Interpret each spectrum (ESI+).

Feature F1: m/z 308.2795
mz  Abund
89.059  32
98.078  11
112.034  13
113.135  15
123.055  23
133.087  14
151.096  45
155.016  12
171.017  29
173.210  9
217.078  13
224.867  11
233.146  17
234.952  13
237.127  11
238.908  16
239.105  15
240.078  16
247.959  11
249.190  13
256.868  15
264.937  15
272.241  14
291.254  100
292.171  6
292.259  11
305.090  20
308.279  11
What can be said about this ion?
Best ion formula, uncertain: C16H38NO4+. Some main peaks are unassigned, so the spectrum may be mixed. RT 6.1 min.

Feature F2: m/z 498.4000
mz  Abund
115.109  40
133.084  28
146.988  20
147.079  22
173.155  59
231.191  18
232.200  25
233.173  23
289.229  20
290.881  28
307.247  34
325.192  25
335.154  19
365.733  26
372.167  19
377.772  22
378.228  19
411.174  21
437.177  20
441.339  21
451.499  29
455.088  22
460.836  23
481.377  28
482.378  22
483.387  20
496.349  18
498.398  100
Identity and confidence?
Composition C25H56NO8+; not identified further. This scan alone may not settle the call. Some main peaks are unassigned, so the spectrum may be mixed. RT 6.2 min.

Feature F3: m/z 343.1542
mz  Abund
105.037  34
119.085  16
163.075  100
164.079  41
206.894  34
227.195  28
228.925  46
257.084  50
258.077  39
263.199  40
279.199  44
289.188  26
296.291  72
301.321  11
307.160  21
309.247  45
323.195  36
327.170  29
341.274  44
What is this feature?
Composition C20H23O5+; not identified further. This scan alone may not settle the call. Some main peaks are unassigned, so the spectrum may be mixed. RT 6.2 min.

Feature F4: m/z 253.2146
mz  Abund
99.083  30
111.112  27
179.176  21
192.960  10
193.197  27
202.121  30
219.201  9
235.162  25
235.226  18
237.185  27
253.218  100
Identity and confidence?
Best ion formula, uncertain: C16H29O2+. This scan alone may not settle the call. Some main peaks are unassigned, so the spectrum may be mixed. RT 6.2 min.

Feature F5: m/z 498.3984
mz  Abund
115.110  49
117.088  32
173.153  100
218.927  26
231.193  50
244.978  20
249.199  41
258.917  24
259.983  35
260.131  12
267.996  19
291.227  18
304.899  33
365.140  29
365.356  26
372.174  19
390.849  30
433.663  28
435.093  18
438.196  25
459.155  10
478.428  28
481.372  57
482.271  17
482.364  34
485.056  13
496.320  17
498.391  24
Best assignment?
Composition C25H56NO8+; not identified further. This scan alone may not settle the call. RT 6.2 min.

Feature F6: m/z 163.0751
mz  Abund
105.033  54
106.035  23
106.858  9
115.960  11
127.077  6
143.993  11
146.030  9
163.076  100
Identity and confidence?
C10H11O2+; most likely C10H10O2 as [M+H]+. No structure assigned. RT 6.3 min.

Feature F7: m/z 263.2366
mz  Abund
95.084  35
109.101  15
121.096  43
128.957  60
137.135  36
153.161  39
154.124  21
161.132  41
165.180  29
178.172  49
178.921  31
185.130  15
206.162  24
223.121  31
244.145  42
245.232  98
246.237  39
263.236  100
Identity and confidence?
Composition C18H31O+; not identified further. This scan alone may not settle the call. Some main peaks are unassigned, so the spectrum may be mixed. RT 6.3 min.

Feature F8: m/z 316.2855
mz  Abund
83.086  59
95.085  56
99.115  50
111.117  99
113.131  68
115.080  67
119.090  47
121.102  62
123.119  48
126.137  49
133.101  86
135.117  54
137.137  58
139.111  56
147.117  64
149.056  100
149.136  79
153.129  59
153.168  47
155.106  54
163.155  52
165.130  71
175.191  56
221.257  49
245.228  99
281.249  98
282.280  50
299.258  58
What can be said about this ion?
Best ion formula, uncertain: C18H38NO3+. Some main peaks are unassigned, so the spectrum may be mixed. RT 6.3 min.

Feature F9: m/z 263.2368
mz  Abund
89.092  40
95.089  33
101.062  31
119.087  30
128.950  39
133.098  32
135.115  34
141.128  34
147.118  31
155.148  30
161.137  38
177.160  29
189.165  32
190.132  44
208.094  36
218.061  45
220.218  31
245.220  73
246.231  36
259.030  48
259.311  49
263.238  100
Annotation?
Composition C18H31O+; not identified further. This scan alone may not settle the call. Some main peaks are unassigned, so the spectrum may be mixed. RT 6.3 min.

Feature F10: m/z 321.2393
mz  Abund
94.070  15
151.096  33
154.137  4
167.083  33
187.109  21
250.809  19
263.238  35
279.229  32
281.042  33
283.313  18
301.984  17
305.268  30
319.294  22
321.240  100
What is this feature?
Composition C18H34NaO3+; not identified further. Another ion of the same compound would help confirm this. RT 6.4 min.

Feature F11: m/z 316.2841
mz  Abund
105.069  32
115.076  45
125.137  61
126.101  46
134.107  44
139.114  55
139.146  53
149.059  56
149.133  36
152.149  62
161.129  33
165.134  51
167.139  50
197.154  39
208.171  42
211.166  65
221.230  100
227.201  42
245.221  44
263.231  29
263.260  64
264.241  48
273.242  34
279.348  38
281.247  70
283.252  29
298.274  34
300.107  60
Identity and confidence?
Best ion formula, uncertain: C18H38NO3+. Some main peaks are unassigned, so the spectrum may be mixed. RT 6.4 min.

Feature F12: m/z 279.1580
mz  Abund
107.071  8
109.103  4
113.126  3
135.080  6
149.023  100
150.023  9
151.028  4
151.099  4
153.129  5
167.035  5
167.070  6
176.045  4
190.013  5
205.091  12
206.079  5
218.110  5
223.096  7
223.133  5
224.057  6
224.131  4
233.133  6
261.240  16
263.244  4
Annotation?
[M+H]+ of C16H22O4; a weak lead is Dibutyl phthalate, CCCCOC(=O)c1ccccc1C(=O)OCCCC or something close to it. Class: Benzene and substituted derivatives. RT 6.5 min.
Assigned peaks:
  107.071: C4H11O3+
  135.080: C9H11O+
  149.023: C8H5O3+
  153.129: C10H17O+
  167.035: C8H7O4+
  167.070: C9H11O3+
  223.096: C12H15O4+
  223.133: C13H19O3+
Candidates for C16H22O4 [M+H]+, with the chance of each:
  24% Dibutyl phthalate, CCCCOC(=O)c1ccccc1C(=O)OCCCC
  3% Octyl hydrogen phthalate, CCCCCCCCOC(=O)c1ccccc1C(=O)O
  73% not listed

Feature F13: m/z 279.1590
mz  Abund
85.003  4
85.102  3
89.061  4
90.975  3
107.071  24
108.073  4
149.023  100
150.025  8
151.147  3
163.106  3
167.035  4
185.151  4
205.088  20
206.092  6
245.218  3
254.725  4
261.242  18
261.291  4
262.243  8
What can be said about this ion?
[M+H]+ of C16H22O4; a weak lead is Dibutyl phthalate, CCCCOC(=O)c1ccccc1C(=O)OCCCC or something close to it. Class: Benzene and substituted derivatives. RT 6.5 min.
Assigned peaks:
  107.071: C4H11O3+
  149.023: C8H5O3+
Candidates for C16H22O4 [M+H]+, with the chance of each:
  25% Dibutyl phthalate, CCCCOC(=O)c1ccccc1C(=O)OCCCC
  3% Diisobutyl phthalate, CC(C)COC(=O)c1ccccc1C(=O)OCC(C)C
  3% Octyl hydrogen phthalate, CCCCCCCCOC(=O)c1ccccc1C(=O)O
  69% not listed

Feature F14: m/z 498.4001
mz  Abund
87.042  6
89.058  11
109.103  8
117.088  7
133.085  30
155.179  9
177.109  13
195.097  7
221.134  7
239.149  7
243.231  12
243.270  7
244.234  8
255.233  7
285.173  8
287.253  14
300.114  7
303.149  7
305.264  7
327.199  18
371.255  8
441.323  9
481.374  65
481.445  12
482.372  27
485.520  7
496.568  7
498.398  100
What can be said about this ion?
Best ion formula, uncertain: C25H56NO8+. RT 6.5 min.
Assigned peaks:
  133.085: C6H13O3+
  155.179: C11H23+
  239.149: C10H23O6+
  243.231: C15H31O2+
  243.270: C16H35O+
  255.233: C16H31O2+
  327.199: C14H31O8+
  481.374: C25H53O8+
  482.372: C24H52NO8+
  498.398: C25H56NO8+ (precursor)

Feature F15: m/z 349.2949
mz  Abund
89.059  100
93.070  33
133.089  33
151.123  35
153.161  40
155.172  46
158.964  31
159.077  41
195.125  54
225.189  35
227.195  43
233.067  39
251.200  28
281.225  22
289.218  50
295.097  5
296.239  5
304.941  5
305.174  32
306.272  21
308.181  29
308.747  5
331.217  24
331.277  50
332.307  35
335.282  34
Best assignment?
Best ion formula, uncertain: C19H41O5+. This scan alone may not settle the call. Some main peaks are unassigned, so the spectrum may be mixed. RT 6.6 min.

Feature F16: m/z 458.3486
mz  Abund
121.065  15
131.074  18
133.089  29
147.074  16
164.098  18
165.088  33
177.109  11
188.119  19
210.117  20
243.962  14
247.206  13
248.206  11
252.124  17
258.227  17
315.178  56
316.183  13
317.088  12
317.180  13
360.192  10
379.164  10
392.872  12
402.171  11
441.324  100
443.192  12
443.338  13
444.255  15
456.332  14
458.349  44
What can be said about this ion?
Best ion formula, uncertain: C25H48NO6+. This scan alone may not settle the call. RT 6.7 min.

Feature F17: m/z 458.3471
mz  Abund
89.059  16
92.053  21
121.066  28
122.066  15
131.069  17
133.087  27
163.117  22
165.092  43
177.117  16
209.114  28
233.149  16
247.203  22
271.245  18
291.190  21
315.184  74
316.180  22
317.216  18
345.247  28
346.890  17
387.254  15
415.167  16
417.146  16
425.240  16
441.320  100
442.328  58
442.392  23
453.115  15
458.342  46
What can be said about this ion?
Best ion formula, uncertain: C25H48NO6+. This scan alone may not settle the call. Some main peaks are unassigned, so the spectrum may be mixed. RT 6.7 min.

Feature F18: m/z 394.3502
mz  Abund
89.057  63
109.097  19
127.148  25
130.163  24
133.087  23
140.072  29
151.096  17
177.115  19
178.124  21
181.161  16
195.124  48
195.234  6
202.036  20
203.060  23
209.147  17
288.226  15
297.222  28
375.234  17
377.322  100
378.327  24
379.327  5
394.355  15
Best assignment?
Composition C21H48NO5+; not identified further. This scan alone may not settle the call. RT 7.2 min.

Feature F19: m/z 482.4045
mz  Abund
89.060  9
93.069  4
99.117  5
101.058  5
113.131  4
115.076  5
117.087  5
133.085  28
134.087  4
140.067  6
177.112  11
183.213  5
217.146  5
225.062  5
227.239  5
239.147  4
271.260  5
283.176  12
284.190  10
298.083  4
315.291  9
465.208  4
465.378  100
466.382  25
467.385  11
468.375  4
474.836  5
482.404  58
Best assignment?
C25H56NO7+; most likely C25H52O7 as [M+NH4]+. No structure assigned. Class: Organooxygen compounds. RT 7.2 min.
Assigned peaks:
  99.117: C7H15+
  101.058: C5H9O2+
  115.076: C6H11O2+
  227.239: C15H31O+
  239.147: C10H23O6+
  283.176: C12H27O7+
  465.378: C25H53O7+
  482.404: C25H56NO7+ (precursor)
Candidates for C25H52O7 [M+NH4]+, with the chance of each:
  33% CCCCCCCCCCCCCOCCOCCOCCOCCOCCOCCO
  15% CC(C)CCCCCCCCCCOCCOCCOCCOCCOCCOCCO
  52% not listed

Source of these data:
Sample origin: Homo sapiens
Acquired on: maXis
Treatment: personal products resumed
Material: skin swab, Armpit
Method: C18 positive ESI, maXis Q-TOF
Time: week 9
Clinical group: healthy
Title: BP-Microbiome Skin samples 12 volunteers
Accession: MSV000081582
